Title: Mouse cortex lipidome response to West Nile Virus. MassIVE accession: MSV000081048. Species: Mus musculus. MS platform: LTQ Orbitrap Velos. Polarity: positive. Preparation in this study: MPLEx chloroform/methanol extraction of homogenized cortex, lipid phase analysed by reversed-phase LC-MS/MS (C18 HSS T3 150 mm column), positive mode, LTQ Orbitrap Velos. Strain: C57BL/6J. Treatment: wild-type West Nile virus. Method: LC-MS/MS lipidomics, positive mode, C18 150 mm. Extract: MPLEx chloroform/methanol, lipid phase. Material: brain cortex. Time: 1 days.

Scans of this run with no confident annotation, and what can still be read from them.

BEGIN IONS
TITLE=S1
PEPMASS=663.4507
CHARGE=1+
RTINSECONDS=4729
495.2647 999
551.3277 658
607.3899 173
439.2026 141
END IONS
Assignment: [M+H]+ of C42H63O4P, probably Tris(2,4-di-tert-butylphenyl)phosphate, CC(C)(C)c1ccc(OP(=O)(Oc2ccc(C(C)(C)C)cc2C(C)(C)C)Oc2ccc(C(C)(C)C)cc2C(C)(C)C)c(C(C)(C)C)c1. Likely class: Organic phosphoric acids and derivatives.
Assigned peaks: 607.3899 = C38H56O4P+ (C4H8 lost); 551.3277 = C34H48O4P+; 495.2647 = C30H40O4P+; 439.2026 = C26H32O4P+
Structure candidates for C42H63O4P [M+H]+, most likely first: Tris(2,4-di-tert-butylphenyl)phosphate, CC(C)(C)c1ccc(OP(=O)(Oc2ccc(C(C)(C)C)cc2C(C)(C)C)Oc2ccc(C(C)(C)C)cc2C(C)(C)C)c(C(C)(C)C)c1 80%; tris(3,5-ditert-butylphenyl) phosphate, CC(C)(C)c1cc(OP(=O)(Oc2cc(C(C)(C)C)cc(C(C)(C)C)c2)Oc2cc(C(C)(C)C)cc(C(C)(C)C)c2)cc(C(C)(C)C)c1 4%; not listed 16%

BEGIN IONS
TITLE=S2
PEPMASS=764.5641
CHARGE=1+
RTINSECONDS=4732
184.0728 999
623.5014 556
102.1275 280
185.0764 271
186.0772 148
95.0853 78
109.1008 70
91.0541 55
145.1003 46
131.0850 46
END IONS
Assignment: Fragments with one fitting formula: 109.1008 C8H13+, 102.1275 C6H16N+, 95.0853 C7H11+, 91.0541 C7H7+.

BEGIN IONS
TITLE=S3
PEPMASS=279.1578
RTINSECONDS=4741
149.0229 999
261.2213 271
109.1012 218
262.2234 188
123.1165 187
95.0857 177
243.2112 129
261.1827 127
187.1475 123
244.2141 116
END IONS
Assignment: Ion C16H23O4+, likely [M+H]+ of C16H22O4; structure open. This scan alone may not settle the call.
Assigned peaks: 187.1475 = C14H19+ (C2H4O4 lost); 149.0229 = C8H5O3+; 123.1165 = C9H15+; 109.1012 = C8H13+; 95.0857 = C7H11+
Structure candidates for C16H22O4 [M+H]+, most likely first: Dibutyl phthalate, CCCCOC(=O)c1ccccc1C(=O)OCCCC 30%; Diisobutyl phthalate, CC(C)COC(=O)c1ccccc1C(=O)OCC(C)C 6%; not listed 64%

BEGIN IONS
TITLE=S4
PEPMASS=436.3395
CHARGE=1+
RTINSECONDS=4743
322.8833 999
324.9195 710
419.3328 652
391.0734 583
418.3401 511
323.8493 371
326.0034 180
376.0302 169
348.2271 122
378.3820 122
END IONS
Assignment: Tentative composition C26H46NO4+. Some main peaks are unassigned, so the spectrum may be mixed.

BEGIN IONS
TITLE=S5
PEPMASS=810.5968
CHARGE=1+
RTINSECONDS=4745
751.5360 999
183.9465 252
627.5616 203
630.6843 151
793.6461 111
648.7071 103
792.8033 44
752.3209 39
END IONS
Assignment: Tentative composition C46H85NO8P+. Some main peaks are unassigned, so the spectrum may be mixed.

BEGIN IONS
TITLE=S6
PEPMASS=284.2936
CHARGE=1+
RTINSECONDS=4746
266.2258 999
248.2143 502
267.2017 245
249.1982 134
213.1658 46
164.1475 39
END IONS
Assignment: Tentative composition C18H38NO+. Some main peaks are unassigned, so the spectrum may be mixed.

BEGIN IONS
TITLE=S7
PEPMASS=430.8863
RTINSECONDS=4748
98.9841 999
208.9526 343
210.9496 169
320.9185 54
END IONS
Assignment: Likely inorganic or metal-containing ion.

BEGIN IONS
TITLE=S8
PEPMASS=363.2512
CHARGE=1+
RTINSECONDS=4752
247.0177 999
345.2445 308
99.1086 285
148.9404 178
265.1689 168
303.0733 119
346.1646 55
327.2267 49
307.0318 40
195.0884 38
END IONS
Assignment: Tentative composition C22H35O4+. Some main peaks are unassigned, so the spectrum may be mixed.

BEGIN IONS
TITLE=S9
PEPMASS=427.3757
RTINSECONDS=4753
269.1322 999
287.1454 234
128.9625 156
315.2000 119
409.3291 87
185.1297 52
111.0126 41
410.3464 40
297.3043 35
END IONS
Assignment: Ion formula C26H51O4+; adduct and structure open. This scan alone may not settle the call. Some main peaks are unassigned, so the spectrum may be mixed.

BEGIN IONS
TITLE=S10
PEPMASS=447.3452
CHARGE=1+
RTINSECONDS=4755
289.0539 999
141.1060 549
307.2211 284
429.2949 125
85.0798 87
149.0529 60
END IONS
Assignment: Tentative composition C28H47O4+. This scan alone may not settle the call. Some main peaks are unassigned, so the spectrum may be mixed.

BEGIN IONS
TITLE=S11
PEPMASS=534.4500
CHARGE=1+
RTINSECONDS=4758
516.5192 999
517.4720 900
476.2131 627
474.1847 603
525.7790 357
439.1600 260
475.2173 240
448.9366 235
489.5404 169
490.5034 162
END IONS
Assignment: Tentative composition C33H60NO4+. This scan alone may not settle the call. Some main peaks are unassigned, so the spectrum may be mixed.

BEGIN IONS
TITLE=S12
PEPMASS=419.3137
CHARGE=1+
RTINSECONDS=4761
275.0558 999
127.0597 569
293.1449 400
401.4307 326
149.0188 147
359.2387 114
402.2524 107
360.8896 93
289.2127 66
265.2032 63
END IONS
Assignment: Tentative composition C26H43O4+. This scan alone may not settle the call. Some main peaks are unassigned, so the spectrum may be mixed.

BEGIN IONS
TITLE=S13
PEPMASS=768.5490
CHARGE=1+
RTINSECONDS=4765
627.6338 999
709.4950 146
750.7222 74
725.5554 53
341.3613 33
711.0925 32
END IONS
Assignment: Tentative composition C43H79NO8P+. This scan alone may not settle the call. Some main peaks are unassigned, so the spectrum may be mixed.

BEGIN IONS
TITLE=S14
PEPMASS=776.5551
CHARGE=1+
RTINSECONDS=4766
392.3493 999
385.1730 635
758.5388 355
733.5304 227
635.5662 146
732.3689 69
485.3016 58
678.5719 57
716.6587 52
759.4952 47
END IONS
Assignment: Tentative composition C45H79NO7P+. This scan alone may not settle the call.

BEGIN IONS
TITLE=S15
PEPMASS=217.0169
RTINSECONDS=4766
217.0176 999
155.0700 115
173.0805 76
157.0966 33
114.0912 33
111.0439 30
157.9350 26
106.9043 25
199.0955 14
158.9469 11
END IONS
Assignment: Fragments with one fitting formula: 111.0439 C6H7O2+.

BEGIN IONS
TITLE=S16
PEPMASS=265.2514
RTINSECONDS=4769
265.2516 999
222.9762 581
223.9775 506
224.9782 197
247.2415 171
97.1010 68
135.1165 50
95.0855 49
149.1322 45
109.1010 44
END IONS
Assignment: Ion formula C18H33O+; adduct and structure open.

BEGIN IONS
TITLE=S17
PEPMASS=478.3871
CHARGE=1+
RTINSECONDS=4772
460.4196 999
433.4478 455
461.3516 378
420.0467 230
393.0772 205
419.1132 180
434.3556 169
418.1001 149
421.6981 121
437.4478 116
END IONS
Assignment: Tentative composition C29H52NO4+. This scan alone may not settle the call. Some main peaks are unassigned, so the spectrum may be mixed.

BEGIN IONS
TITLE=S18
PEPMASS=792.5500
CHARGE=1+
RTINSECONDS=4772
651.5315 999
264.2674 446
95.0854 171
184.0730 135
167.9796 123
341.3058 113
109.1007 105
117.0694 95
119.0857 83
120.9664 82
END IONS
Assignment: Ion formula C45H79NO8P+; adduct and structure open.

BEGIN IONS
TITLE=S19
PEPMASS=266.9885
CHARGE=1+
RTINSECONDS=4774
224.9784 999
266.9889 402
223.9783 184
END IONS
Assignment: Likely inorganic or metal-containing ion.

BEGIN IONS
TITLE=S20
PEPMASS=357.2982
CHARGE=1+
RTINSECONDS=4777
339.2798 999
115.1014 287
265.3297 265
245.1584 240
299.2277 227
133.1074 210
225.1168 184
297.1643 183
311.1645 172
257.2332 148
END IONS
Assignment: Ion formula C21H41O4+; adduct and structure open. This scan alone may not settle the call. Some main peaks are unassigned, so the spectrum may be mixed.

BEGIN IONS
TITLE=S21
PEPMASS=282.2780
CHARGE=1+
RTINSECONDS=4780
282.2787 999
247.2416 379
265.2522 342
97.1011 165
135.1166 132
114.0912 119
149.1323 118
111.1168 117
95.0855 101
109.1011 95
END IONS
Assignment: A weak lead: FA 18:1 amide, C18H35NO, [M+H]+.
Assigned peaks: 282.2787 = precursor; 265.2522 = C18H33O+ (NH3 lost); 247.2416 = C18H31+ (H2O + NH3 lost); 149.1323 = C11H17+; 135.1166 = C10H15+; 114.0912 = C6H12NO+; 111.1168 = C8H15+; 109.1011 = C8H13+; 97.1011 = C7H13+; 95.0855 = C7H11+

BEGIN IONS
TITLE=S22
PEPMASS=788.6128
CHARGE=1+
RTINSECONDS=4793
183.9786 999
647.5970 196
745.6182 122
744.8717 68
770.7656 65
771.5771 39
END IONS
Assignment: Likely the lipid PE 39:1 (C44H86NO8P, [M+H]+).
Assigned peaks: 647.5970 = C42H79O4+

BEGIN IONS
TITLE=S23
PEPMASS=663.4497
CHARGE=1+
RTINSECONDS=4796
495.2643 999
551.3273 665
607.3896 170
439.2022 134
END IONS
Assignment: [M+H]+ of C42H63O4P, probably Tris(2,4-di-tert-butylphenyl)phosphate, CC(C)(C)c1ccc(OP(=O)(Oc2ccc(C(C)(C)C)cc2C(C)(C)C)Oc2ccc(C(C)(C)C)cc2C(C)(C)C)c(C(C)(C)C)c1.
Assigned peaks: 607.3896 = C38H56O4P+ (C4H8 lost); 551.3273 = C34H48O4P+; 495.2643 = C30H40O4P+; 439.2022 = C26H32O4P+
Structure candidates for C42H63O4P [M+H]+, most likely first: Tris(2,4-di-tert-butylphenyl)phosphate, CC(C)(C)c1ccc(OP(=O)(Oc2ccc(C(C)(C)C)cc2C(C)(C)C)Oc2ccc(C(C)(C)C)cc2C(C)(C)C)c(C(C)(C)C)c1 80%; tris(3,5-ditert-butylphenyl) phosphate, CC(C)(C)c1cc(OP(=O)(Oc2cc(C(C)(C)C)cc(C(C)(C)C)c2)Oc2cc(C(C)(C)C)cc(C(C)(C)C)c2)cc(C(C)(C)C)c1 4%; not listed 16%

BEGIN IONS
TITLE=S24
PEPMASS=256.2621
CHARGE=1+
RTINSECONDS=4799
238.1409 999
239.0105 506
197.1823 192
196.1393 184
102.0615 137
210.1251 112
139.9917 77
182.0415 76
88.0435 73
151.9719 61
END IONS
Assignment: Tentative composition C16H34NO+. Some main peaks are unassigned, so the spectrum may be mixed.

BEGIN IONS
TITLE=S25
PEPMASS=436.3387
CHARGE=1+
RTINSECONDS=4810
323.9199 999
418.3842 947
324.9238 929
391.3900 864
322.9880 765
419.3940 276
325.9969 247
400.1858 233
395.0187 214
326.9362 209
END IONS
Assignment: Tentative composition C26H46NO4+. This scan alone may not settle the call. Some main peaks are unassigned, so the spectrum may be mixed.

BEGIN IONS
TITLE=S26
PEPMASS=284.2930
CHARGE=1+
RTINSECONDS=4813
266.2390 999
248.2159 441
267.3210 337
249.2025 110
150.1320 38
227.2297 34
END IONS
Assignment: Tentative composition C18H38NO+. Some main peaks are unassigned, so the spectrum may be mixed.

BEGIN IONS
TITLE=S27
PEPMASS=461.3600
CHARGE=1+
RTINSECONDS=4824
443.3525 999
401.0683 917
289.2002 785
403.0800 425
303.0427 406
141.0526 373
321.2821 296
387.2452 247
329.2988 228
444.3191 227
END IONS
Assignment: Tentative composition C29H49O4+. Some main peaks are unassigned, so the spectrum may be mixed.

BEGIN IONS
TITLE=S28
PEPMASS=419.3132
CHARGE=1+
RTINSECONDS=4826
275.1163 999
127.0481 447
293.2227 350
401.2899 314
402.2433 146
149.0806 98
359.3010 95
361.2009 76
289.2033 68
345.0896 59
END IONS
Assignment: Tentative composition C26H43O4+. This scan alone may not settle the call. Some main peaks are unassigned, so the spectrum may be mixed.

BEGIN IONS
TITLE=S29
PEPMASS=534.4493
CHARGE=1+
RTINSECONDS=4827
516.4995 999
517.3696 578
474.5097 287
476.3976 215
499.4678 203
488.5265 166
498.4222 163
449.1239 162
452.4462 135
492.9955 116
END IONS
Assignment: Tentative composition C33H60NO4+. This scan alone may not settle the call. Some main peaks are unassigned, so the spectrum may be mixed.

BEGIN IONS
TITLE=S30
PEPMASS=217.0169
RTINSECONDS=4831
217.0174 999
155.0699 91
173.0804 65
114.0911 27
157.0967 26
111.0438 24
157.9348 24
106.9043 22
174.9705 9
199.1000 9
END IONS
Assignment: Mass differences fit C3H6 to 174.9705. Fragments with one fitting formula: 111.0438 C6H7O2+.

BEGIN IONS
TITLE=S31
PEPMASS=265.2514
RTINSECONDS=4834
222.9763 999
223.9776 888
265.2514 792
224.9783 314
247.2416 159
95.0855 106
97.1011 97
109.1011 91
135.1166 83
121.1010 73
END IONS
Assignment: Ion formula C18H33O+; adduct and structure open. Some main peaks are unassigned, so the spectrum may be mixed.

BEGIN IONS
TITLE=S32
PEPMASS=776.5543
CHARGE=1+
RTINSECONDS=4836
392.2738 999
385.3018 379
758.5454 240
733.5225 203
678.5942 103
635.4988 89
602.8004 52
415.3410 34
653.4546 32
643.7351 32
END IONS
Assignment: Tentative composition C45H79NO7P+. This scan alone may not settle the call.

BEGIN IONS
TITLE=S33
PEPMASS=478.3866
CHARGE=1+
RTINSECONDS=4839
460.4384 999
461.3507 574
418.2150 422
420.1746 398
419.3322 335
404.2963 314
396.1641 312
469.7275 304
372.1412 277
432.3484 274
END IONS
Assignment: Tentative composition C29H52NO4+.

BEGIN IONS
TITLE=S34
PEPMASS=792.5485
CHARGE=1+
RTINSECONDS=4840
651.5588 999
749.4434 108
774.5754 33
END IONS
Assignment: Tentative composition C45H79NO8P+.
